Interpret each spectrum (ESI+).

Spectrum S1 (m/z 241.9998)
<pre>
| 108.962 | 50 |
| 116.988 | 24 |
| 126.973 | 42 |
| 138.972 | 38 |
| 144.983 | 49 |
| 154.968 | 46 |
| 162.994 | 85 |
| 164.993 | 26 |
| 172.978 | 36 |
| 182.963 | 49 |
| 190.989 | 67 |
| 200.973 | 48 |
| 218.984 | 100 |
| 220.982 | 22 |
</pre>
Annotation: Likely inorganic or metal-containing ion. Estimated probability 0.80. Observed at 13 s.

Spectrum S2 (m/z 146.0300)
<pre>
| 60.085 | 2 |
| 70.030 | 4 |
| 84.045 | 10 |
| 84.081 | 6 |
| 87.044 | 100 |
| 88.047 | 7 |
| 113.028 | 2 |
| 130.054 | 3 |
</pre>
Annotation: Not annotated. Observed at 13 s.

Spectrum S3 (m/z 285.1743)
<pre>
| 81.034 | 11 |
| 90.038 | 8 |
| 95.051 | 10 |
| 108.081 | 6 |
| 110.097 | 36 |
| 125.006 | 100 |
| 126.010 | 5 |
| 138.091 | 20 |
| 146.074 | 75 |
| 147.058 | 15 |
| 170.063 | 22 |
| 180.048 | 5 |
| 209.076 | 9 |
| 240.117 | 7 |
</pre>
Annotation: Likely CN=C(NC)NCCSCc1ccc(CN(C)C)o1 (C13H24N4OS, [M+H]+). Likely class: Organonitrogen compounds. Estimated probability 0.71. Observed at 17 s.
Possible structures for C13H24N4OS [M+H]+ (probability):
  CN=C(NC)NCCSCc1ccc(CN(C)C)o1: 0.71
  CNC(=CN)NCCSCc1ccc(CN(C)C)o1: 0.03
  something else: 0.26
Peaks:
  m/z 81.034 C5H5O+
  m/z 90.038 C3H8NS+
  m/z 95.051 C6H7O+
  m/z 108.081 C7H10N+
  m/z 110.097 C7H12N+
  m/z 125.006 C6H5OS+
  m/z 138.091 C8H12NO+ from *Cc1ccc(CN(C)C)o1
  m/z 146.074 C5H12N3S+ from *SCCNC(=NC)NC
  m/z 147.058 C5H11N2OS+
  m/z 170.063 C8H12NOS+ from *SCc1ccc(CN(C)C)o1
  m/z 240.117 C11H18N3OS+ (C2H7N lost)

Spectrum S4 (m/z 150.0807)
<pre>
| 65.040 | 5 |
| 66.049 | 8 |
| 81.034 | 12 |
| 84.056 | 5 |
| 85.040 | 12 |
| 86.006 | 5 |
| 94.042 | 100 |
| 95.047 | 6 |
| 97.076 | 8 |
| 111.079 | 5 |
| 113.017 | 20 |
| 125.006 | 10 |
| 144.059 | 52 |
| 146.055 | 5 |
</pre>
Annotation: Fragments with one fitting formula: 85.040 C3H5N2O+. Observed at 22 s.

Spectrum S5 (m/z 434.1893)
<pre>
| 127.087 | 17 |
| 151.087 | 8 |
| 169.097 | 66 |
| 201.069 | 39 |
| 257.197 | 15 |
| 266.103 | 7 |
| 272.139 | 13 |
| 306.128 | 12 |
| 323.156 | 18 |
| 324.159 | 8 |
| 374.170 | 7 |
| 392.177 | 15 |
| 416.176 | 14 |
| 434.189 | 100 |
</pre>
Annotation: C17H32N5O4S2+; most likely C17H31N5O4S2 as [M+H]+. No structure assigned. Likely class: Carboxylic acids and derivatives. Estimated probability 0.83. Observed at 25 s.
Peaks:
  m/z 127.087 C6H11N2O+
  m/z 151.087 C8H11N2O+
  m/z 169.097 C8H13N2O2+
  m/z 306.128 C15H20N3O2S+
  m/z 374.170 C15H28N5O2S2+ (C2H4O2 lost)
  m/z 392.177 C15H30N5O3S2+ (C2H2O lost)
  m/z 416.176 C17H30N5O3S2+ (H2O lost)
  m/z 434.189 C17H32N5O4S2+ (precursor)

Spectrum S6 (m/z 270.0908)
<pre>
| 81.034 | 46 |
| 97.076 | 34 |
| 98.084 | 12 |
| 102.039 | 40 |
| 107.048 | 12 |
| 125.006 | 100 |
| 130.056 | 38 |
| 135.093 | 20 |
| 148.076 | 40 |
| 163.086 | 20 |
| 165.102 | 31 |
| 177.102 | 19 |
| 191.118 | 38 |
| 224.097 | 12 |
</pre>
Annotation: Tentative composition C11H16N3O3S+. Estimated probability 0.69. Observed at 48 s.
Peaks:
  m/z 81.034 C5H5O+
  m/z 97.076 C5H9N2+
  m/z 102.039 C4H8NS+
  m/z 125.006 C6H5OS+
  m/z 135.093 C8H11N2+
  m/z 148.076 C9H10NO+
  m/z 163.086 C9H11N2O+
  m/z 165.102 C9H13N2O+
  m/z 177.102 C10H13N2O+ (CH3NO2S lost)
  m/z 191.118 C11H15N2O+ (HNO2S lost)

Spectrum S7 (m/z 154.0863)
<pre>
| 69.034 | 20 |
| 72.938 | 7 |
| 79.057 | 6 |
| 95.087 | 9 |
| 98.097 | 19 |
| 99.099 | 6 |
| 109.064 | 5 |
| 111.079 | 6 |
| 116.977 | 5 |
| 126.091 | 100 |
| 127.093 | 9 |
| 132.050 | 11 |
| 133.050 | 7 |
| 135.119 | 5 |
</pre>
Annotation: Likely Levetiracetam acid, CCC(C(=O)O)N1CCCC1=O (C8H13NO3, [M+H-H2O]+). Estimated probability 0.78. Observed at 56 s.
Possible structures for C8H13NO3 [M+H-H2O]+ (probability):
  Levetiracetam acid, CCC(C(=O)O)N1CCCC1=O: 0.78
  something else: 0.22
Peaks:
  m/z 69.034 C4H5O+ (C4H7NO lost)
  m/z 95.087 C7H11+ (CHNO2 lost)
  m/z 98.097 C6H12N+ (C2O2 lost)
  m/z 109.064 C7H9O+ (CH3NO lost)
  m/z 111.079 C7H11O+ (HNCO lost)
  m/z 126.091 C7H12NO+ (CO lost)

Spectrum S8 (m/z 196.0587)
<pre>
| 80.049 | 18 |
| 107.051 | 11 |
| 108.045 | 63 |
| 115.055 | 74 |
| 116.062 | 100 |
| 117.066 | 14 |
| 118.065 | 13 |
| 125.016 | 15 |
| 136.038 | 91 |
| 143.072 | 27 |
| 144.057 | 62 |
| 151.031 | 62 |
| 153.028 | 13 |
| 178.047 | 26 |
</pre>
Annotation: Ion formula C9H10NO4+; adduct and structure open. A better scan would help confirm this. Observed at 97 s.

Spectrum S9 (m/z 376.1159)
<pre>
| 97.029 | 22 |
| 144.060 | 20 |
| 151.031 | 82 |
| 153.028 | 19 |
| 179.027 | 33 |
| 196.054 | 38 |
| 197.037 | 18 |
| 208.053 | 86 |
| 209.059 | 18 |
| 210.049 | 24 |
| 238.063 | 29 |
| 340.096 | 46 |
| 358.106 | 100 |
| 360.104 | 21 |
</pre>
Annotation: C16H23ClNO7+; most likely C16H22ClNO7 as [M+H]+. No structure assigned. Estimated probability 0.88. Observed at 118 s.
Peaks:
  m/z 97.029 C5H5O2+
  m/z 144.060 C7H11ClN+
  m/z 151.031 C9H8Cl+
  m/z 179.027 C10H8ClO+
  m/z 196.054 C10H11ClNO+
  m/z 208.053 C11H11ClNO+
  m/z 238.063 C12H13ClNO2+
  m/z 340.096 C16H19ClNO5+ (2 H2O lost)
  m/z 358.106 C16H21ClNO6+ (H2O lost)

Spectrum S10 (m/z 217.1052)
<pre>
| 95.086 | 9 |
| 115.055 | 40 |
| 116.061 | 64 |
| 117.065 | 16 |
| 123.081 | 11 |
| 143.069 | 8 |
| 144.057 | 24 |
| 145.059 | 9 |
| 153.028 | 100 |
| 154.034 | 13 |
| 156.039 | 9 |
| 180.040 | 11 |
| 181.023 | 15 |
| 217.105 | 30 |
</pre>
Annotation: Unassigned. Observed at 118 s.

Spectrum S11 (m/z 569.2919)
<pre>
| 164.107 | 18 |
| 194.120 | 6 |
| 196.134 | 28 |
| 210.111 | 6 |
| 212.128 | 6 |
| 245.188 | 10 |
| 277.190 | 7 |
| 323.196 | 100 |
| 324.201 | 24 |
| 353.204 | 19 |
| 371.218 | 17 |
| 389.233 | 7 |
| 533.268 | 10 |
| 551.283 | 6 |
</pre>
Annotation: Ranked ion formulas (unconfirmed): C24H45N2O13+ (score 0.17, explains 97%). Losses from the precursor: C12H20O10 to 245.188. Observed at 160 s.

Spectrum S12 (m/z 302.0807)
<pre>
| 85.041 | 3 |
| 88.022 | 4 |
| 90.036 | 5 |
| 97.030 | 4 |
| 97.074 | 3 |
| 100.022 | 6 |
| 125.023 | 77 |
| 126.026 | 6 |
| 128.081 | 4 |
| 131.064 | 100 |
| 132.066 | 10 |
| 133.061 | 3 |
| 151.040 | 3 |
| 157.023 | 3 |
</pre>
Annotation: Likely CNC(=C[N+](=O)[O-])NCCSCc1ccc(C(=O)O)o1 (C11H15N3O5S, [M+H]+). Likely class: Furans. Estimated probability 0.74. Observed at 166 s.
Possible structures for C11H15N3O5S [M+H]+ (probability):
  CNC(=C[N+](=O)[O-])NCCSCc1ccc(C(=O)O)o1: 0.74
  something else: 0.26
Peaks:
  m/z 90.036 C3H8NS+
  m/z 97.030 C5H5O2+
  m/z 100.022 C4H6NS+
  m/z 125.023 C6H5O3+ from *Cc1ccc(C(=O)O)o1
  m/z 128.081 C5H10N3O+
  m/z 131.064 C5H11N2S+

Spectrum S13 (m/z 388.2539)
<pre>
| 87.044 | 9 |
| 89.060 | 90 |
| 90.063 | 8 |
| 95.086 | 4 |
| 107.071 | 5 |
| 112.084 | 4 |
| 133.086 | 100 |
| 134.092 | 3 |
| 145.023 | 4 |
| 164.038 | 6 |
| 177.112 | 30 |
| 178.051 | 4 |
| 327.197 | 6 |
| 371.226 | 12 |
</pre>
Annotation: Likely Octaethylene glycol, OCCOCCOCCOCCOCCOCCOCCOCCO (C16H34O9, [M+NH4]+). Likely class: Organooxygen compounds. Estimated probability 0.88. Observed at 199 s.
Possible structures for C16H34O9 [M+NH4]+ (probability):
  Octaethylene glycol, OCCOCCOCCOCCOCCOCCOCCOCCO: 0.88
  something else: 0.12
Peaks:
  m/z 87.044 C4H7O2+
  m/z 89.060 C4H9O2+ from *CCOCCO
  m/z 107.071 C4H11O3+ from *OCCOCCO
  m/z 133.086 C6H13O3+ from *CCOCCOCCO
  m/z 177.112 C8H17O4+ from *CCOCCOCCOCCO
  m/z 371.226 C16H35O9+ (NH3 lost)

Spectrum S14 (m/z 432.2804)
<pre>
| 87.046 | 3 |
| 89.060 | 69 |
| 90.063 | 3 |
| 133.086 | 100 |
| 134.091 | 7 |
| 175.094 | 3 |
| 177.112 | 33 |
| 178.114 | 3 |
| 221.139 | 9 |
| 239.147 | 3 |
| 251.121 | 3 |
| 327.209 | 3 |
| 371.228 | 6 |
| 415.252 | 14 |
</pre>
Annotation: Likely Nonaethylene glycol, OCCOCCOCCOCCOCCOCCOCCOCCOCCO (C18H38O10, [M+NH4]+). Likely class: Organooxygen compounds. Estimated probability 0.86. Observed at 208 s.
Possible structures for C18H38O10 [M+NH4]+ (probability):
  Nonaethylene glycol, OCCOCCOCCOCCOCCOCCOCCOCCOCCO: 0.86
  something else: 0.14
Peaks:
  m/z 89.060 C4H9O2+ from *CCOCCO
  m/z 133.086 C6H13O3+ from *CCOCCOCCO
  m/z 177.112 C8H17O4+ from *CCOCCOCCOCCO
  m/z 221.139 C10H21O5+ from *CCOCCOCCOCCOCCO
  m/z 371.228 C16H35O9+ from *OCCOCCOCCOCCOCCOCCOCCOCCO
  m/z 415.252 C18H39O10+ (NH3 lost)

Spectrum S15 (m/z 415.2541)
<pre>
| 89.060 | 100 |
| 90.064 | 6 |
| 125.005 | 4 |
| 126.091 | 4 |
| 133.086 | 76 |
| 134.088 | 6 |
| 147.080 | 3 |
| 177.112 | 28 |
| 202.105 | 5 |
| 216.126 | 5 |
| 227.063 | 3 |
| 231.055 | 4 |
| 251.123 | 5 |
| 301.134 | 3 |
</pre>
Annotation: Likely Nonaethylene glycol, OCCOCCOCCOCCOCCOCCOCCOCCOCCO (C18H38O10, [M+H]+). Likely class: Organooxygen compounds. Estimated probability 0.90. Observed at 208 s.
Possible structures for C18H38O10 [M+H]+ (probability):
  Nonaethylene glycol, OCCOCCOCCOCCOCCOCCOCCOCCOCCO: 0.90
  something else: 0.10
Peaks:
  m/z 89.060 C4H9O2+ from *CCOCCO
  m/z 133.086 C6H13O3+ from *CCOCCOCCO
  m/z 177.112 C8H17O4+ from *CCOCCOCCOCCO

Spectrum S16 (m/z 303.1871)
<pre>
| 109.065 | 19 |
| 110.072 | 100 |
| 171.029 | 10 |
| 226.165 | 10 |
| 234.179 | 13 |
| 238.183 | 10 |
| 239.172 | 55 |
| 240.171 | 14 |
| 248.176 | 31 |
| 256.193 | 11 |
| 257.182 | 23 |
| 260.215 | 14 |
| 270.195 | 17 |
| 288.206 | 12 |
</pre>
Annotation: Losses from the precursor: CH2O2 to 257.182, CH2O2 + H2O to 239.172. Observed at 212 s.

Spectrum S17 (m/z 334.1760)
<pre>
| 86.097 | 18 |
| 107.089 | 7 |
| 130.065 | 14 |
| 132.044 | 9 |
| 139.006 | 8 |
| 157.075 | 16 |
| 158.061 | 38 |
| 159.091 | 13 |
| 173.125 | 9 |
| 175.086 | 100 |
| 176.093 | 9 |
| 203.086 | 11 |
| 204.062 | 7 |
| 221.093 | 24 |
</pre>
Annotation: C17H24N3O4+; most likely C17H23N3O4 as [M+H]+. No structure assigned. Likely class: Carboxylic acids and derivatives. Estimated probability 0.77. Observed at 213 s.
Possible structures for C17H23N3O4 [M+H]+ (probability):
  CC(C)CC(NC(=O)C(N)CC1C(=O)Nc2ccccc21)C(=O)O: 0.11
  CC(C)CC(N)C(=O)NC(CC1C(=O)Nc2ccccc21)C(=O)O (in silico): 0.04
  something else: 0.85
Peaks:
  m/z 86.097 C5H12N+
  m/z 130.065 C9H8N+
  m/z 132.044 C8H6NO+
  m/z 157.075 C10H9N2+
  m/z 158.061 C10H8NO+
  m/z 159.091 C10H11N2+
  m/z 175.086 C10H11N2O+
  m/z 176.093 C7H14NO4+
  m/z 203.086 C16H11+
  m/z 221.093 C11H13N2O3+

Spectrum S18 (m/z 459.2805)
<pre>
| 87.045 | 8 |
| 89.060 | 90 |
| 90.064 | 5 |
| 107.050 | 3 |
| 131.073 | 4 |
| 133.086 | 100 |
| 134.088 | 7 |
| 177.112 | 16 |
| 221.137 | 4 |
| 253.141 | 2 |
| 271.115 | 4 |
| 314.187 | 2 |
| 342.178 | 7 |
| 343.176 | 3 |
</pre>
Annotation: Likely decaethylene glycol, OCCOCCOCCOCCOCCOCCOCCOCCOCCOCCO (C20H42O11, [M+H]+). Estimated probability 0.89. Observed at 216 s.
Possible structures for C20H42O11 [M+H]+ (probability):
  decaethylene glycol, OCCOCCOCCOCCOCCOCCOCCOCCOCCOCCO: 0.89
  something else: 0.11
Peaks:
  m/z 87.045 C4H7O2+
  m/z 89.060 C4H9O2+ from *CCOCCO
  m/z 133.086 C6H13O3+ from *CCOCCOCCO
  m/z 177.112 C8H17O4+ from *CCOCCOCCOCCO

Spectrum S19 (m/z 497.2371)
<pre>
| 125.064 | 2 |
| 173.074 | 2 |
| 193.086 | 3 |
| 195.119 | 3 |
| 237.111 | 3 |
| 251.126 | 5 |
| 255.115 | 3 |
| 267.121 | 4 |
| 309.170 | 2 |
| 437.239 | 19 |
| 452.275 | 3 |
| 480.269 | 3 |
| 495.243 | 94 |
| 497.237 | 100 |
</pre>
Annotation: Tentative composition C20H42KO11+. Another ion of the same compound would help confirm this. Observed at 217 s.

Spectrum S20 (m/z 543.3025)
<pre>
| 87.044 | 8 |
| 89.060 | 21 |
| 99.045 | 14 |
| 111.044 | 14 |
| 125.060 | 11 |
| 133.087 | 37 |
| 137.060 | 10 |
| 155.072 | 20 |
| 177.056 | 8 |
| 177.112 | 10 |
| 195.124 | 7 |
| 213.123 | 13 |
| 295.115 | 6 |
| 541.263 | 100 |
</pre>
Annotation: Tentative composition C24H47O13+. Estimated probability 0.57. Observed at 221 s.
Possible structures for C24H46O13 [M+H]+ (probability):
  O=C(CCCCC(=O)OCCOCCOCCOCCOCCO)OCCOCCOCCOCCO (in silico): 0.09
  OCCOCCOCCOCCOCCOC=COC=COCCOCCOCCOCCOCCO (in silico): 0.03
  something else: 0.88
Peaks:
  m/z 87.044 C4H7O2+
  m/z 89.060 C4H9O2+
  m/z 99.045 C5H7O2+
  m/z 111.044 C6H7O2+
  m/z 125.060 C7H9O2+
  m/z 133.087 C6H13O3+
  m/z 137.060 C8H9O2+
  m/z 155.072 C8H11O3+
  m/z 177.056 C10H9O3+
  m/z 177.112 C8H17O4+
  m/z 195.124 C8H19O5+

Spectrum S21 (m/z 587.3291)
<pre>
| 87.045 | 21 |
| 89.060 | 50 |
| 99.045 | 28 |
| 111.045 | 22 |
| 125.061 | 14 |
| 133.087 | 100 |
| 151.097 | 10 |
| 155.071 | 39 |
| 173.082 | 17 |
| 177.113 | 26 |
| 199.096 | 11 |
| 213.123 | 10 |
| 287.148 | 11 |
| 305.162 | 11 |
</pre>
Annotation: C26H51O14+; most likely C26H50O14 as [M+H]+. No structure assigned. Estimated probability 0.77. Observed at 226 s.
Peaks:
  m/z 87.045 C4H7O2+
  m/z 89.060 C4H9O2+
  m/z 99.045 C5H7O2+
  m/z 111.045 C6H7O2+
  m/z 125.061 C7H9O2+
  m/z 133.087 C6H13O3+
  m/z 151.097 C6H15O4+
  m/z 155.071 C8H11O3+
  m/z 173.082 C8H13O4+
  m/z 177.113 C8H17O4+
  m/z 199.096 C10H15O4+
  m/z 287.148 C14H23O6+
  m/z 305.162 C14H25O7+

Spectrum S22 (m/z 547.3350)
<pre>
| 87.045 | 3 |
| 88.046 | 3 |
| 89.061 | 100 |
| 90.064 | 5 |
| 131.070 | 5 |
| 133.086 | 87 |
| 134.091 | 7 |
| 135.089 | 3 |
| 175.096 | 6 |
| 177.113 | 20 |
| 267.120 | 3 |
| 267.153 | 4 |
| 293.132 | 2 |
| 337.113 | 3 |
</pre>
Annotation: Likely dodecaethylene glycol, OCCOCCOCCOCCOCCOCCOCCOCCOCCOCCOCCOCCO (C24H50O13, [M+H]+). Estimated probability 0.81. Observed at 229 s.
Possible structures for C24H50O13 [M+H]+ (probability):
  dodecaethylene glycol, OCCOCCOCCOCCOCCOCCOCCOCCOCCOCCOCCOCCO: 0.81
  something else: 0.19
Peaks:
  m/z 89.061 C4H9O2+ from *CCOCCO
  m/z 131.070 C6H11O3+
  m/z 133.086 C6H13O3+ from *CCOCCOCCO
  m/z 175.096 C8H15O4+
  m/z 177.113 C8H17O4+ from *CCOCCOCCOCCO

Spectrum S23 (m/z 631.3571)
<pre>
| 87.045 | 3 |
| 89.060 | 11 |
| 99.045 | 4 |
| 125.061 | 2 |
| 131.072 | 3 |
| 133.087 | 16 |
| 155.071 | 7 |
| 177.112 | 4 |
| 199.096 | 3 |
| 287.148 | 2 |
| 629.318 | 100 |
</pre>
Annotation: Tentative composition C28H55O15+. A better scan would help confirm this. Much of the strong signal is not assigned to this ion. Observed at 232 s.

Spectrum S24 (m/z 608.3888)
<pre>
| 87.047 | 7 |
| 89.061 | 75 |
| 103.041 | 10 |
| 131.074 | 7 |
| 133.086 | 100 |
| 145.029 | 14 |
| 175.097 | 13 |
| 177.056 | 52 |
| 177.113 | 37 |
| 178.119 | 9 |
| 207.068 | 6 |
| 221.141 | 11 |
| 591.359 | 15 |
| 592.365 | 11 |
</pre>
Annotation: Likely HO-PEG13-OH, OCCOCCOCCOCCOCCOCCOCCOCCOCCOCCOCCOCCOCCO (C26H54O14, [M+NH4]+). Estimated probability 0.80. Observed at 235 s.
Possible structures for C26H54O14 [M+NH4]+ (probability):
  HO-PEG13-OH, OCCOCCOCCOCCOCCOCCOCCOCCOCCOCCOCCOCCOCCO: 0.80
  something else: 0.20
Peaks:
  m/z 89.061 C4H9O2+ from *CCOCCO
  m/z 103.041 C4H7O3+
  m/z 133.086 C6H13O3+ from *CCOCCOCCO
  m/z 145.029 C9H5O2+
  m/z 175.097 C8H15O4+
  m/z 177.056 C10H9O3+
  m/z 177.113 C8H17O4+ from *CCOCCOCCOCCO
  m/z 221.141 C10H21O5+ from *CCOCCOCCOCCOCCO
  m/z 591.359 C26H55O14+ (NH3 lost)

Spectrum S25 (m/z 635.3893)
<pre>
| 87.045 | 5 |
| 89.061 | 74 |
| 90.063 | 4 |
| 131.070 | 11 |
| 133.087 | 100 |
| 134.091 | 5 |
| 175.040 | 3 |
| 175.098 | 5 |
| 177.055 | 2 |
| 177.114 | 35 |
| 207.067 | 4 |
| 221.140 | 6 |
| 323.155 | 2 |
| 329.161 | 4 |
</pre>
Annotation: Likely HO-PEG14-OH, OCCOCCOCCOCCOCCOCCOCCOCCOCCOCCOCCOCCOCCOCCO (C28H58O15, [M+H]+). Likely class: Organooxygen compounds. Estimated probability 0.79. Observed at 239 s.
Possible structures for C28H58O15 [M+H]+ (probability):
  HO-PEG14-OH, OCCOCCOCCOCCOCCOCCOCCOCCOCCOCCOCCOCCOCCOCCO: 0.79
  something else: 0.21
Peaks:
  m/z 87.045 C4H7O2+
  m/z 89.061 C4H9O2+ from *CCOCCO
  m/z 131.070 C6H11O3+
  m/z 133.087 C6H13O3+ from *CCOCCOCCO
  m/z 175.098 C8H15O4+
  m/z 177.114 C8H17O4+ from *CCOCCOCCOCCO
  m/z 207.067 C11H11O4+
  m/z 221.140 C10H21O5+ from *CCOCCOCCOCCOCCO
  m/z 329.161 C16H25O7+

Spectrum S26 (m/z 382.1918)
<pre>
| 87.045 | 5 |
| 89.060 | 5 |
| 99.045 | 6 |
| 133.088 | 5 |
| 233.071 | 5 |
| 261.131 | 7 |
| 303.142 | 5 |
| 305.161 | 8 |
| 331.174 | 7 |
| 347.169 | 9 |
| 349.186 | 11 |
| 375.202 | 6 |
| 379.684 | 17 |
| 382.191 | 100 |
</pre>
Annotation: Fragments with one fitting formula: 89.060 C4H9O2+, 87.045 C4H7O2+. Observed at 240 s.

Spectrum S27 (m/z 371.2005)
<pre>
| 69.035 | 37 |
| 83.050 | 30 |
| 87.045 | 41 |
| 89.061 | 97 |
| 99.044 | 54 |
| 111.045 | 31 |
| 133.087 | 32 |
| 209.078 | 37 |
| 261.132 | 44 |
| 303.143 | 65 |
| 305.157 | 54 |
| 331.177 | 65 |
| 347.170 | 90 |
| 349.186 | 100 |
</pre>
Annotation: Fragments with one fitting formula: 89.061 C4H9O2+, 87.045 C4H7O2+. Observed at 241 s.

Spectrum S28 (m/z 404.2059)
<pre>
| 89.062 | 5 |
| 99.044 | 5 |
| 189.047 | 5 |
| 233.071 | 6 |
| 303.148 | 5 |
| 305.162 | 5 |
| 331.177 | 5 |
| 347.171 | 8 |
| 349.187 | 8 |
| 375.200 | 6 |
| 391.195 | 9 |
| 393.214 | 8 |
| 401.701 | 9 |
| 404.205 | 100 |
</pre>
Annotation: Tentative composition C20H31NNaO6+. Another ion of the same compound would help confirm this. Estimated probability 0.70. Observed at 245 s.
Peaks:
  m/z 99.044 C5H7O2+

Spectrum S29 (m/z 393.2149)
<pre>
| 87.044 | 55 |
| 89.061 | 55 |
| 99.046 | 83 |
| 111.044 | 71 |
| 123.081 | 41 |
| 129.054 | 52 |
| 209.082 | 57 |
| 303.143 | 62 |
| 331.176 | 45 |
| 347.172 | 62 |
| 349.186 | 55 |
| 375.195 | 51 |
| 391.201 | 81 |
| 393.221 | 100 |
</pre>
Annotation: Fragments with one fitting formula: 89.061 C4H9O2+, 87.044 C4H7O2+. Observed at 245 s.

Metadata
Organism: Homo sapiens
Acquired on: maXis
Preparation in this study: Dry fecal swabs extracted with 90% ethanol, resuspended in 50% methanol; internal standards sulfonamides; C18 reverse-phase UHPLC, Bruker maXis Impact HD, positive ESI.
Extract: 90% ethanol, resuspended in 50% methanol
Material: feces (swab extract)
Method: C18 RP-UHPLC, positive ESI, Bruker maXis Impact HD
Dataset: feeding study
Tags: human, fecal, swab wash test
